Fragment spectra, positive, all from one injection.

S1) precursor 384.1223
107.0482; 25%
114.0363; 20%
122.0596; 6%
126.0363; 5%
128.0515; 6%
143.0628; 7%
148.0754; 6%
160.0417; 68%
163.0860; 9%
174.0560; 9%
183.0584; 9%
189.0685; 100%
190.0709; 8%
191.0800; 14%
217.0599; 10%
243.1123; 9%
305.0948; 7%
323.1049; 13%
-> [M+H]+ of C16H21N3O6S; a weak lead is amoxicilloic acid, CC1(C)SC(C(NC(=O)C(N)c2ccc(O)cc2)C(=O)O)NC1C(=O)O or something close to it. Estimated probability 0.59. RT = 0.4 min.
Ranked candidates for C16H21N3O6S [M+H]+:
- amoxicilloic acid, CC1(C)SC(C(NC(=O)C(N)c2ccc(O)cc2)C(=O)O)NC1C(=O)O 59%
- other 41%
Assigned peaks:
- 323.1049 = C15H19N2O4S+ (CH3NO2 lost)
- 305.0948 = C15H17N2O3S+ (CH5NO3 lost)
- 243.1123 = C14H15N2O2+
- 217.0599 = C11H9N2O3+
- 191.0800 = C10H11N2O2+
- 183.0584 = C8H11N2OS+
- 163.0860 = C9H11N2O+
- 160.0417 = C6H10NO2S+
- 148.0754 = C9H10NO+
- 143.0628 = C6H11N2S+
- 128.0515 = C6H10NS+
- 126.0363 = C6H8NS+
- 122.0596 = C7H8NO+
- 114.0363 = C5H8NS+
- 107.0482 = C7H7O+

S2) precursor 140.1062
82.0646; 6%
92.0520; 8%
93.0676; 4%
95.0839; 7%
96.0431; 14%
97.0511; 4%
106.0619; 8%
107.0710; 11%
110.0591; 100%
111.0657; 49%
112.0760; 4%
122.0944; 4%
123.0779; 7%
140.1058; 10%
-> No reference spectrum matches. Formula: undetermined. Low-mass fragments fit 111.0657 C4H7N4+, 82.0646 C5H8N+. RT = 3.6 min

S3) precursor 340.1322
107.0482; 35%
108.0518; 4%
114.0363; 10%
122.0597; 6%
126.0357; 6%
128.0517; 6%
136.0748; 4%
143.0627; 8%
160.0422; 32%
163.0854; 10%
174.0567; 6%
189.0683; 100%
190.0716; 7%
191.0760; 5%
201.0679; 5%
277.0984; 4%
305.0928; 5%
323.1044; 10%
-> Tentatively CC1(C)SC(CNC(=O)C(N)c2ccc(O)cc2)NC1C(=O)O (C15H21N3O4S, [M+H]+). Class: Carboxylic acids and derivatives. Estimated probability 0.63. RT = 0.9 min.
Ranked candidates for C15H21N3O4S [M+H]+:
- CC1(C)SC(CNC(=O)C(N)c2ccc(O)cc2)NC1C(=O)O 63%
- other 37%
Assigned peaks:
- 323.1044 = C15H19N2O4S+ (NH3 lost)
- 305.0928 = C15H17N2O3S+ (H2O + NH3 lost)
- 201.0679 = C8H13N2O2S+
- 189.0683 = C7H13N2O2S+
- 174.0567 = C7H12NO2S+
- 163.0854 = C9H11N2O+
- 160.0422 = C6H10NO2S+
- 143.0627 = C6H11N2S+
- 136.0748 = C8H10NO+
- 128.0517 = C6H10NS+
- 126.0357 = C6H8NS+
- 122.0597 = C7H8NO+
- 114.0363 = C5H8NS+
- 107.0482 = C7H7O+

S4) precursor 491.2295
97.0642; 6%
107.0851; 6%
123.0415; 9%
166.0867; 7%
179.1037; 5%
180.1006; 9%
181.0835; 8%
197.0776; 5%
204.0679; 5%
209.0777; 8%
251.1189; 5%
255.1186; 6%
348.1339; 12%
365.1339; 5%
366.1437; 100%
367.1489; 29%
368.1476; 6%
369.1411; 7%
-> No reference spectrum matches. Formula: undetermined. Low-mass fragments fit 107.0851 C8H11+, 97.0642 C6H9O+. RT = 5.0 min

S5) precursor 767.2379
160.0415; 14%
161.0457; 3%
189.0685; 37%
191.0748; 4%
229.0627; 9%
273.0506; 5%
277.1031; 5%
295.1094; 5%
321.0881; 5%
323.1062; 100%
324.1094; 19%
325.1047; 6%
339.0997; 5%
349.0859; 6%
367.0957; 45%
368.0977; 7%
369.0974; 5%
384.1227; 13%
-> Best ion formula, uncertain: C32H43N6O12S2+. Class: Carboxylic acids and derivatives. Estimated probability 0.90. RT = 0.5 min.
Ranked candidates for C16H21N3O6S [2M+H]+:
- amoxicilloic acid, CC1(C)SC(C(NC(=O)C(N)c2ccc(O)cc2)C(=O)O)NC1C(=O)O 30%
- CC(C)(S)C(N=CC(NC(=O)C(N)c1ccc(O)cc1)C(=O)O)C(=O)O 6%
- other 64%
Assigned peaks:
- 160.0415 = C6H10NO2S+

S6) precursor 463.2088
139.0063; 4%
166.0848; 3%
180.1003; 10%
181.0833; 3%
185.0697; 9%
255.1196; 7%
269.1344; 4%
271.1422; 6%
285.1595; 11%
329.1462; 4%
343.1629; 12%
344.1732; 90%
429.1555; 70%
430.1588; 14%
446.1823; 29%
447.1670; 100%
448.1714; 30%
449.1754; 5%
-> Best ion formula, uncertain: C24H27N6O4+. Another ion of the same compound would help confirm this. Much of the strong signal is not assigned to this ion. RT = 4.4 min

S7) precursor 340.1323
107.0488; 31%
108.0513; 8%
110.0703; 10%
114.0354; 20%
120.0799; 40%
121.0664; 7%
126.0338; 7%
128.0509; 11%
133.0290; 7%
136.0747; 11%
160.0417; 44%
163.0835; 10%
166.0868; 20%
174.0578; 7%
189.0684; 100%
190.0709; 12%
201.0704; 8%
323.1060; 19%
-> Best ion formula, uncertain: C15H22N3O4S+. Estimated probability 0.66. RT = 0.5 min.
Ranked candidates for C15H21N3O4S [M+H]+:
- CC1(C)SC(CNC(=O)C(N)c2ccc(O)cc2)NC1C(=O)O 40%
- CC1(C)SC(C(N)C(=O)NCc2ccc(O)cc2)NC1C(=O)O (in silico) 4%
- other 56%
Assigned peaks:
- 189.0684 = C7H13N2O2S+
- 174.0578 = C7H12NO2S+
- 160.0417 = C6H10NO2S+
- 136.0747 = C8H10NO+
- 120.0799 = C8H10N+
- 110.0703 = C5H8N3+
- 107.0488 = C7H7O+

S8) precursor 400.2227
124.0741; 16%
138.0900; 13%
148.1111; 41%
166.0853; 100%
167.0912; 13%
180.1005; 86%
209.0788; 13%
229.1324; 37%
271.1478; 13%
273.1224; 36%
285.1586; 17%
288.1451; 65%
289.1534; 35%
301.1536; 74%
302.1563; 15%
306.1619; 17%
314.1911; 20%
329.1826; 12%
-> Best ion formula, uncertain: C22H30N3O4+. Estimated probability 0.54. RT = 5.7 min.
Assigned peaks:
- 329.1826 = C19H25N2O3+ (C3H5NO lost)
- 301.1536 = C17H21N2O3+ (C5H9NO lost)
- 289.1534 = C16H21N2O3+
- 288.1451 = C16H20N2O3+•
- 285.1586 = C17H21N2O2+
- 273.1224 = C15H17N2O3+
- 229.1324 = C14H17N2O+
- 180.1005 = C10H14NO2+
- 166.0853 = C9H12NO2+
- 148.1111 = C10H14N+
- 138.0900 = C8H12NO+
- 124.0741 = C7H10NO+

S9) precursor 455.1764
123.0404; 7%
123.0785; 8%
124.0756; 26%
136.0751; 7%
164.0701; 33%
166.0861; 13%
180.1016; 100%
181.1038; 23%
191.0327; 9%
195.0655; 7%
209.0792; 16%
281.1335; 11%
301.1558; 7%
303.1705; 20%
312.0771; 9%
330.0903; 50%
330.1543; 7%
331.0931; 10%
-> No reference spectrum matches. Formula: undetermined. Low-mass fragments fit 136.0751 C8H10NO+, 124.0756 C7H10NO+. RT = 4.3 min

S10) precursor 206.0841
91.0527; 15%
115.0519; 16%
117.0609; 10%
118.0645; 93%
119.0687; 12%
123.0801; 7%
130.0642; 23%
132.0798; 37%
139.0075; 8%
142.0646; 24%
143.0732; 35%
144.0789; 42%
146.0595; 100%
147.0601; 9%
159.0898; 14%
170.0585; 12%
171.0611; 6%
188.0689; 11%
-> Best ion formula, uncertain: C8H16NO3S+. This spectrum alone may not be enough to confirm it. RT = 0.9 min

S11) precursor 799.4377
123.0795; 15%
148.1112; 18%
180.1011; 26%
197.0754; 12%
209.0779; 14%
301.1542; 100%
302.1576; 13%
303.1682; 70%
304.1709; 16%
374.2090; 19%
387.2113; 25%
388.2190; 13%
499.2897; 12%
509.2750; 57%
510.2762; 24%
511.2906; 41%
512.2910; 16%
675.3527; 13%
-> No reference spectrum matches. Formula: undetermined. Low-mass fragments fit 148.1112 C10H14N+. RT = 5.7 min

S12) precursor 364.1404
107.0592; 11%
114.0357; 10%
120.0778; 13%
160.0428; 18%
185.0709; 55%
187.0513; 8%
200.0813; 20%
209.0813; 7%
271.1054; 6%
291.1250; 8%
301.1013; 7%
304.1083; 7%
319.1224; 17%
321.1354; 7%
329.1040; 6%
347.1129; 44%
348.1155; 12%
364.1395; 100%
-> Best ion formula, uncertain: C19H18N5O3+. RT = 3.3 min

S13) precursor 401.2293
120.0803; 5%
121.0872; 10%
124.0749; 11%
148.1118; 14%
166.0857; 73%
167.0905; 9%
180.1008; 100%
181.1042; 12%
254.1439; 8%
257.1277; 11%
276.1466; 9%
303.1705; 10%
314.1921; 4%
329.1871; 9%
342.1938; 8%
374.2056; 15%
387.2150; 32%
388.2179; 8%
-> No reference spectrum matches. Formula: undetermined. Low-mass fragments fit 166.0857 C9H12NO2+, 148.1118 C10H14N+, 124.0749 C7H10NO+. RT = 5.3 min

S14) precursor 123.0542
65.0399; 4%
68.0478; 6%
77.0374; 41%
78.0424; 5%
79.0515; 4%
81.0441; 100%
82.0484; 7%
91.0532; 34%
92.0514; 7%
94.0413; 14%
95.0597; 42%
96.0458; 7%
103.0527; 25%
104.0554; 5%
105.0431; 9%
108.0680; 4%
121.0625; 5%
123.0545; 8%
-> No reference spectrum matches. Formula: undetermined. Losses from the precursor: CO to 95.0597, C2H2O to 81.0441. Low-mass fragments fit 95.0597 C5H7N2+, 81.0441 C4H5N2+, 77.0374 C6H5+. RT = 0.2 min

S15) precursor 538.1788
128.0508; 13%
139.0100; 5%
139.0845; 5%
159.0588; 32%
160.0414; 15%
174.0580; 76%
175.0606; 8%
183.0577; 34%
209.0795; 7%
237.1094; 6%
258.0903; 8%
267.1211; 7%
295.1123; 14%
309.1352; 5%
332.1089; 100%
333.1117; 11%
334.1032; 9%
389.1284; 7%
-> C23H32N5O6S2+; most likely C23H31N5O6S2 as [M+H]+. No structure assigned. Estimated probability 0.88. RT = 3.8 min.
Ranked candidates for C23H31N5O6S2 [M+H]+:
- CC1(C)SC(CNC(=O)C2N3C(=O)C(NC(=O)C(N)c4ccc(O)cc4)C3SC2(C)C)NC1C(=O)O (in silico) 23%
- other 77%
Assigned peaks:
- 389.1284 = C15H25N4O4S2+
- 183.0577 = C8H11N2OS+
- 174.0580 = C7H12NO2S+
- 160.0414 = C6H10NO2S+

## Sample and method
Organism listed for the study: Homo sapiens
Acquired on: maXis
This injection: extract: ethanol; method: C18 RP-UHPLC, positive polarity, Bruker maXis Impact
Dataset: CIAO C18-LC-MS/MS Positive Polarity
